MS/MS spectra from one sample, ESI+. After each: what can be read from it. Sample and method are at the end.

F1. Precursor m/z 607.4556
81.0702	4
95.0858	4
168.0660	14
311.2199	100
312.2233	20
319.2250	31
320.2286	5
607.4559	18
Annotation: Best ion formula, uncertain: C34H64NaO7+. It comes off at 321 s.
Annotated peaks: m/z 81.0702 C6H9+; m/z 95.0858 C7H11+; m/z 311.2199 C16H32NaO4+; m/z 319.2250 C18H32NaO3+; m/z 607.4559 precursor

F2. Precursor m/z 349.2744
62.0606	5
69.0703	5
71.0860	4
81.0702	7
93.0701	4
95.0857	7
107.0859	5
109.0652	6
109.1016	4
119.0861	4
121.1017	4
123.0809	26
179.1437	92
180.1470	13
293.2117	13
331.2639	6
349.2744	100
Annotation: Tentatively 12,15-Epoxy-13,14-dimethyleicosa-10,12,14-trienoic acid, CCCCCc1oc(C=CCCCCCCCCC(=O)O)c(C)c1C or a related isomer (C22H36O3, [M+H]+). It comes off at 323 s.
Chance of each structure for C22H36O3 [M+H]+: 12,15-Epoxy-13,14-dimethyleicosa-10,12,14-trienoic acid, CCCCCc1oc(C=CCCCCCCCCC(=O)O)c(C)c1C 0.53; none of these 0.47
Annotated peaks: m/z 69.0703 C5H9+; m/z 71.0860 C5H11+; m/z 81.0702 C6H9+; m/z 93.0701 C7H9+; m/z 95.0857 C7H11+; m/z 107.0859 C8H11+; m/z 109.0652 C7H9O+; m/z 109.1016 C8H13+; m/z 119.0861 C9H11+; m/z 123.0809 C8H11O+; m/z 179.1437 C12H19O+; m/z 293.2117 C18H29O3+ (C4H8 lost); m/z 331.2639 C22H35O2+ (H2O lost); m/z 349.2744 precursor

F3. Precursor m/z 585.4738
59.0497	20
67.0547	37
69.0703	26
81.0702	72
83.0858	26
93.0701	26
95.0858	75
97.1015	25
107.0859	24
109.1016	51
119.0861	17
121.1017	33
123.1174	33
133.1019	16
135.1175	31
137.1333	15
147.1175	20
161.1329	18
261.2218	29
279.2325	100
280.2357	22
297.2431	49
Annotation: Best ion formula, uncertain: C34H65O7+. It comes off at 333 s.
Annotated peaks: m/z 59.0497 C3H7O+; m/z 67.0547 C5H7+; m/z 69.0703 C5H9+; m/z 81.0702 C6H9+; m/z 83.0858 C6H11+; m/z 93.0701 C7H9+; m/z 95.0858 C7H11+; m/z 97.1015 C7H13+; m/z 107.0859 C8H11+; m/z 109.1016 C8H13+; m/z 119.0861 C9H11+; m/z 123.1174 C9H15+; m/z 133.1019 C10H13+; m/z 135.1175 C10H15+; m/z 137.1333 C10H17+; m/z 147.1175 C11H15+; m/z 161.1329 C12H17+; m/z 261.2218 C18H29O+; m/z 279.2325 C18H31O2+; m/z 297.2431 C18H33O3+

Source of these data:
Organism: Mus musculus
Mass spectrometer: Q-Exactive
Preparation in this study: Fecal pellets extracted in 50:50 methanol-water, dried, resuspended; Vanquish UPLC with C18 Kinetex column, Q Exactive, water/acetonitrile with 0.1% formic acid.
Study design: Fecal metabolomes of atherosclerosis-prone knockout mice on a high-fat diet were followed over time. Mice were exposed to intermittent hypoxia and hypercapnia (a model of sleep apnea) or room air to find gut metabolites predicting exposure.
Sample: material: feces
Project: assorted dataset
Repository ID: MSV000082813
